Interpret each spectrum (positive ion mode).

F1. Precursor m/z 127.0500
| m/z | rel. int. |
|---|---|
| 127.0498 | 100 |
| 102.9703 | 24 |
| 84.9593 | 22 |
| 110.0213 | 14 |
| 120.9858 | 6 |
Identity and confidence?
Likely formula C5H6N2O2 ([M+H]+, ion C5H7N2O2+). Observed at 0.6 min.

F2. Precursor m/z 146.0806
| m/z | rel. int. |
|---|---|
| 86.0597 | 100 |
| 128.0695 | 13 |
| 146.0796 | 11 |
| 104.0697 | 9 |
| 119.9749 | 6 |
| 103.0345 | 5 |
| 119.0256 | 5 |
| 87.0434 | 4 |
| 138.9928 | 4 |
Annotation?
[M+H]+ of C6H11NO3, probably 4-acetamidobutanoate, CC(=O)NCCCC(=O)O. Observed at 0.6 min.
Ranked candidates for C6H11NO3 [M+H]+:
- 4-acetamidobutanoate, CC(=O)NCCCC(=O)O: 0.74
- other: 0.26
Peak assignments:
- 86.0597 = C4H8NO+ (C2H4O2 lost)
- 104.0697 = C4H10NO2+ (C2H2O lost)
- 128.0695 = C6H10NO2+ (H2O lost)
- 146.0796 = precursor

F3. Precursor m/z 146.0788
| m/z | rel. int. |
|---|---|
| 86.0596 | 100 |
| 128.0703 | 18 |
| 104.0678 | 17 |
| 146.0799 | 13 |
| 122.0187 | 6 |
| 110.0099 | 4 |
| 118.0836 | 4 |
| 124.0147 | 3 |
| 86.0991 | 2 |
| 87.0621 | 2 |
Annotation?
Losses from the precursor: C2H2O to 104.0678. Fragments with one fitting formula: 86.0596 C4H8NO+. No confident formula. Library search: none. Observed at 0.6 min.

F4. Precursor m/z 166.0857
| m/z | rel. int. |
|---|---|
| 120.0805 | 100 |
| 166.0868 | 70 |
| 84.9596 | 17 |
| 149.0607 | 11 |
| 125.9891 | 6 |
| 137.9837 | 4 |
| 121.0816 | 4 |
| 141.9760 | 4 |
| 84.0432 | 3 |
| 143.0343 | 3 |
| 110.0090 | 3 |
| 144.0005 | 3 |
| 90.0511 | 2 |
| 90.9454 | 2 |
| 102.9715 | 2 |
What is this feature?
[M+H]+ of C9H11NO2, probably Phenylalanine, NC(Cc1ccccc1)C(=O)O. This scan alone may not settle the call. Observed at 0.9 min.
Ranked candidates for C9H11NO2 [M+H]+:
- Phenylalanine, NC(Cc1ccccc1)C(=O)O: 0.78
- other: 0.22
Peak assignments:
- 120.0805 = C8H10N+ phenylalanine immonium
- 166.0868 = precursor

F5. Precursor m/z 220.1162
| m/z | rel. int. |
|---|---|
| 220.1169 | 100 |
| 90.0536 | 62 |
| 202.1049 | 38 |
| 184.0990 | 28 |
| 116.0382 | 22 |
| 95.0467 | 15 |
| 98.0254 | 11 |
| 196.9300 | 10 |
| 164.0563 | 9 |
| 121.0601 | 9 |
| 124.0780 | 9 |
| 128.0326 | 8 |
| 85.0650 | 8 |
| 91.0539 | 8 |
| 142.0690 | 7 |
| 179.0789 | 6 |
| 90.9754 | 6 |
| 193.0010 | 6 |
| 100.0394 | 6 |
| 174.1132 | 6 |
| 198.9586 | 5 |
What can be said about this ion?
Losses from the precursor: H2O to 202.1049, C6H6 to 142.0690. Fragments with one fitting formula: 100.0394 C4H6NO2+, 91.0539 C7H7+, 85.0650 C5H9O+. No confident formula. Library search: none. Observed at 1.7 min.

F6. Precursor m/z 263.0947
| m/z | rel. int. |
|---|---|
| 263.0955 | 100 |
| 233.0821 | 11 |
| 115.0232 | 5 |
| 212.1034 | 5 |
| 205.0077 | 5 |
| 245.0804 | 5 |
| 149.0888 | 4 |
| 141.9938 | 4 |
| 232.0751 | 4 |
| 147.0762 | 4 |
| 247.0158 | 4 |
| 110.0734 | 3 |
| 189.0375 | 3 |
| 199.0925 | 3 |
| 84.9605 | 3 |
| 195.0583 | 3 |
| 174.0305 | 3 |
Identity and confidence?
Tentative composition C12H15N4OS+. This scan alone may not settle the call. Observed at 1.9 min.

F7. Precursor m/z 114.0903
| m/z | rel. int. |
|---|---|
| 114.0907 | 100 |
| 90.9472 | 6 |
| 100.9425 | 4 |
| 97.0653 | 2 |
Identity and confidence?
Likely inorganic or metal-containing ion. This scan alone may not settle the call. Observed at 2.0 min.

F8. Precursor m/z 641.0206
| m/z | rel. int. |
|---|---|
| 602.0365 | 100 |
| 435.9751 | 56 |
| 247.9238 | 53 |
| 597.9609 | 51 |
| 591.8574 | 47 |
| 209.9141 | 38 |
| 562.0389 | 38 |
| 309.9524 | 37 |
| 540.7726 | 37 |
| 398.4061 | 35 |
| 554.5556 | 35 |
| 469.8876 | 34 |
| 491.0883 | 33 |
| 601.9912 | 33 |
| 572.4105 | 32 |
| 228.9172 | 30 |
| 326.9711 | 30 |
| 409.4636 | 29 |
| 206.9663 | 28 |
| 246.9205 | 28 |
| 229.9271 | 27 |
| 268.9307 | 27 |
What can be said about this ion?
Likely inorganic or metal-containing ion. Observed at 2.1 min.

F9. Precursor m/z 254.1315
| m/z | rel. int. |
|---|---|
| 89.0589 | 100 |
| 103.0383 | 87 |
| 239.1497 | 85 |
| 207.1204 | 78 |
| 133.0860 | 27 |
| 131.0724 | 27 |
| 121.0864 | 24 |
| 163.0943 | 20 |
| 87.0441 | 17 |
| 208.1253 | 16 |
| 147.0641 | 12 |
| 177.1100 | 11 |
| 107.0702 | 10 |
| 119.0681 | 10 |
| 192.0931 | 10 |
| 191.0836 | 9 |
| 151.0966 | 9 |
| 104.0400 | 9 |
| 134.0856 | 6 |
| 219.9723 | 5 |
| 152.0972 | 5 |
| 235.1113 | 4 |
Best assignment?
Probably not a sample metabolite as such: magnesium adduct ion, MgC8H21N3O3Na+. Observed at 2.1 min.

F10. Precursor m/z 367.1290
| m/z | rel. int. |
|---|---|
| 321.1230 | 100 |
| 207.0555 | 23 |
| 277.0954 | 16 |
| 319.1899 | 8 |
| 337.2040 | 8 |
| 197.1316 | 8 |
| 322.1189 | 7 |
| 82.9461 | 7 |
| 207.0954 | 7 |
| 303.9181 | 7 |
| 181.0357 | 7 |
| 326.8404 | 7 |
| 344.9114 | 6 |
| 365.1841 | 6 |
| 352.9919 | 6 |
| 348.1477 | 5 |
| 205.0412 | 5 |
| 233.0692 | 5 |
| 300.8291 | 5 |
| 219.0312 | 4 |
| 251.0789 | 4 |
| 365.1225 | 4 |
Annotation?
Tentative composition C20H19N2O5+. Observed at 2.4 min.
Peak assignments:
- 207.0555 = C13H7N2O+ (C7H12O4 lost)
- 233.0692 = C15H9N2O+ (C5H10O4 lost)
- 277.0954 = C17H13N2O2+ (C3H6O3 lost)
- 321.1230 = C19H17N2O3+ (CH2O2 lost)

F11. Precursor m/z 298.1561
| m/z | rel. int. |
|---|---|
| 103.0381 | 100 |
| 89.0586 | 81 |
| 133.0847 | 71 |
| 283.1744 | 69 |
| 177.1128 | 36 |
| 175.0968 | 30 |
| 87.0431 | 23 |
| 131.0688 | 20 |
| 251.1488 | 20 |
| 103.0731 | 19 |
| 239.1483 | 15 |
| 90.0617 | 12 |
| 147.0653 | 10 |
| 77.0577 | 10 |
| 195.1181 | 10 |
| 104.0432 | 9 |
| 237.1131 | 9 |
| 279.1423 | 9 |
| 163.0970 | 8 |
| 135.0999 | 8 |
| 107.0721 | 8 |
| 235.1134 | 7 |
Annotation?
Fragments with one fitting formula: 89.0586 C4H9O2+, 87.0431 C4H7O2+. No confident formula. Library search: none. Observed at 2.4 min.

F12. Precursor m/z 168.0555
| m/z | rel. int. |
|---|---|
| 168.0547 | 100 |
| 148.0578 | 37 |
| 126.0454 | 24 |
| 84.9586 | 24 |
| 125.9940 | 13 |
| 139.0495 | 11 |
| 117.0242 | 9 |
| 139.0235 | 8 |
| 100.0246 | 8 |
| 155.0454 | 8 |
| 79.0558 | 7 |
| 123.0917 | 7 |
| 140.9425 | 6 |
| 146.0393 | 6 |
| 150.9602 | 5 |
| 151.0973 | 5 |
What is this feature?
Losses from the precursor: C2H2O to 126.0454. No confident formula. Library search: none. Observed at 2.4 min.

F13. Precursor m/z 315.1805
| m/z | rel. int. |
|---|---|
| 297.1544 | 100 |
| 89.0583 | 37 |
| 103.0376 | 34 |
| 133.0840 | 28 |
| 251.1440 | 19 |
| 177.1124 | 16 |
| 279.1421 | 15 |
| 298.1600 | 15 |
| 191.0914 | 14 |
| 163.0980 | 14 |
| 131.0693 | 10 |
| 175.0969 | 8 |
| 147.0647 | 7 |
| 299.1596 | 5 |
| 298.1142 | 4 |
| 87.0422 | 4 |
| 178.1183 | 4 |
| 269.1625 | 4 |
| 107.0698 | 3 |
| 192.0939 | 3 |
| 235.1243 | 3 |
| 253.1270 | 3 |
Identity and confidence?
Probably not a sample metabolite as such: magnesium adduct ion, MgC15H31O3S+. Observed at 2.4 min.

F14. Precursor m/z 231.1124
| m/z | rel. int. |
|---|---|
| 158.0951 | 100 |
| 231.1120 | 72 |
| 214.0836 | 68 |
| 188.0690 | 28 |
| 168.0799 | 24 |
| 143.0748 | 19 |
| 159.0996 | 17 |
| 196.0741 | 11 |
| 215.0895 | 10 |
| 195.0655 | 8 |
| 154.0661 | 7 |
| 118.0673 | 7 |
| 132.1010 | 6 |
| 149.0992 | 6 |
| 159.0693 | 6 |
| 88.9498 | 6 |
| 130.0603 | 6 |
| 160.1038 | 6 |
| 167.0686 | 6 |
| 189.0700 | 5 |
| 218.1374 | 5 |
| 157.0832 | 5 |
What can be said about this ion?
[M+H]+ of C13H14N2O2, probably Tetrahydroharman-3-carboxylic acid, CC1NC(C(=O)O)Cc2c1[nH]c1ccccc21. Class: Harmala alkaloids. This scan alone may not settle the call. Observed at 2.5 min.
Ranked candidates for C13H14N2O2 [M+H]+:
- Tetrahydroharman-3-carboxylic acid, CC1NC(C(=O)O)Cc2c1[nH]c1ccccc21: 0.80
- other: 0.20
Peak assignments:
- 158.0951 = C11H12N+ (C2H3NO2 lost)
- 168.0799 = C12H10N+ (CH5NO2 lost)
- 188.0690 = C11H10NO2+ (C2H5N lost)
- 196.0741 = C13H10NO+ (H2O + NH3 lost)
- 231.1120 = precursor

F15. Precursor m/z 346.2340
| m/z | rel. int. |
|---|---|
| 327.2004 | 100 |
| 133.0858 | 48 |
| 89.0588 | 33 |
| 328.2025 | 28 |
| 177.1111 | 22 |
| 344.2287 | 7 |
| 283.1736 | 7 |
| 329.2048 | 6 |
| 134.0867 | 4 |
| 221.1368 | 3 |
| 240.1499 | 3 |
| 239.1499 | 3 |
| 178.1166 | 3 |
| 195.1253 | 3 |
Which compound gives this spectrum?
Fragments with one fitting formula: 133.0858 C6H13O3+, 89.0588 C4H9O2+. No confident formula. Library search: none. Observed at 2.5 min.

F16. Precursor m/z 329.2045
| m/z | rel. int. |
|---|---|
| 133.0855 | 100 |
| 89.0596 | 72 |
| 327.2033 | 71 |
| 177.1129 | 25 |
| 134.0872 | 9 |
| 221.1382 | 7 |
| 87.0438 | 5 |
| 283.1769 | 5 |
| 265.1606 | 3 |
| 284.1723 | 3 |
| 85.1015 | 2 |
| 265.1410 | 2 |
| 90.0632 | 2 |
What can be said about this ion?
Fragments with one fitting formula: 89.0596 C4H9O2+, 87.0438 C4H7O2+. No confident formula. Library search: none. Observed at 2.5 min.

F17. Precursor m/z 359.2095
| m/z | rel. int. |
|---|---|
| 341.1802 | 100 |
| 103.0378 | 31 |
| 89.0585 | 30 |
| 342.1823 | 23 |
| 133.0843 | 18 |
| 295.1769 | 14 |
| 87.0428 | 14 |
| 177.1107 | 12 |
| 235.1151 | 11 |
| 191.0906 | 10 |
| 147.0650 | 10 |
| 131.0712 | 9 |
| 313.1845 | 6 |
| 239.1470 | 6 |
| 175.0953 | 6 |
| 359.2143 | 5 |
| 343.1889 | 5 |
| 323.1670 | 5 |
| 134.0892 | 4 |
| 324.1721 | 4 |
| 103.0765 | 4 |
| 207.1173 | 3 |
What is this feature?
Probably not a sample metabolite as such: magnesium adduct ion, MgC17H35O4S+. Observed at 2.6 min.

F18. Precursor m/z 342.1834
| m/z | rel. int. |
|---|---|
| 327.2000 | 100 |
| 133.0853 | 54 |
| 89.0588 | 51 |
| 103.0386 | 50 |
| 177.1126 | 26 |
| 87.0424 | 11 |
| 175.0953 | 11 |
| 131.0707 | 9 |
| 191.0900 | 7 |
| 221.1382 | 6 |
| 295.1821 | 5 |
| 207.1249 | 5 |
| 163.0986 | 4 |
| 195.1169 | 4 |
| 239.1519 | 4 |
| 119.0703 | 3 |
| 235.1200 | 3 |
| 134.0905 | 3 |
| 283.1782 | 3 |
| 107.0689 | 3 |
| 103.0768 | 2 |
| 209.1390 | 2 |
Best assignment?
Probably not a sample metabolite as such: magnesium adduct ion, MgC18H28N3S+. Observed at 2.6 min.

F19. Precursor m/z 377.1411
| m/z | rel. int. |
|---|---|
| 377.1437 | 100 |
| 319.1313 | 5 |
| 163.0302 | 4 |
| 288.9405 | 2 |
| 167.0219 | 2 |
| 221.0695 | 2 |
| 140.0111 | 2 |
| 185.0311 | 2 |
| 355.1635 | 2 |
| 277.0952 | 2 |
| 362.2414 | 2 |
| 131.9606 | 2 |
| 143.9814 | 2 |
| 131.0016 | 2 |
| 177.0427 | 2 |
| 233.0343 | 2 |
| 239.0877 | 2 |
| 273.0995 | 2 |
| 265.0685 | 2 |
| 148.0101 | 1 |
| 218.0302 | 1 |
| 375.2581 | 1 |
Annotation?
Tentative composition C14H26NaO10+. This scan alone may not settle the call. Observed at 2.6 min.

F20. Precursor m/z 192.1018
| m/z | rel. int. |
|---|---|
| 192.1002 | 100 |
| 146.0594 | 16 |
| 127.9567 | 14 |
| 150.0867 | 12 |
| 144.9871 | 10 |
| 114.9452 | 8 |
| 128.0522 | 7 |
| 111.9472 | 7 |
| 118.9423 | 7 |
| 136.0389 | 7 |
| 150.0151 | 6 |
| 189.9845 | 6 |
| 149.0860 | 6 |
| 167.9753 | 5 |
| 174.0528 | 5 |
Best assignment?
Tentative composition C11H14NO2+. Observed at 2.6 min.

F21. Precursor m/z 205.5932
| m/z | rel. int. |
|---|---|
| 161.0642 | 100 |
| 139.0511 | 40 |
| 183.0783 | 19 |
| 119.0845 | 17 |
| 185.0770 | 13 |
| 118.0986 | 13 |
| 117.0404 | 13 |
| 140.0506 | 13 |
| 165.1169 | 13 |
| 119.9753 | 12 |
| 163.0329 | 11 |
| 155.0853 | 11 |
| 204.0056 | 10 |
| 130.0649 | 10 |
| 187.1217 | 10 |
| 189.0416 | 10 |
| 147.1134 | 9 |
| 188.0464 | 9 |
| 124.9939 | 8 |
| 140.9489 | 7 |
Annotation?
No confident formula. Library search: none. Observed at 2.7 min.

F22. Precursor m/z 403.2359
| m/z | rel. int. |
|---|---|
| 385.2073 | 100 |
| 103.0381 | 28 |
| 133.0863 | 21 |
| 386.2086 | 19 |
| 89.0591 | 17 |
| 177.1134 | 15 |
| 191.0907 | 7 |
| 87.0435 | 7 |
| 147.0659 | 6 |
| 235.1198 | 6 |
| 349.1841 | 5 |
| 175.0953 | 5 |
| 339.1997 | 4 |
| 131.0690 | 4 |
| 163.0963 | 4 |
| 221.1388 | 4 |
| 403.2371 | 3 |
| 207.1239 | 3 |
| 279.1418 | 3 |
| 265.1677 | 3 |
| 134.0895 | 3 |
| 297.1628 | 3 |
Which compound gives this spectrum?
Probably not a sample metabolite as such: magnesium adduct ion, MgC14H36N4O6Na+. Observed at 2.7 min.

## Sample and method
Source: Homo sapiens
MS platform: maXis impact HD
Run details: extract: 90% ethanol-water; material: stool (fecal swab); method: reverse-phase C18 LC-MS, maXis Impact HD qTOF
Data set: American Gut Phase 1 - Metabolomics
MassIVE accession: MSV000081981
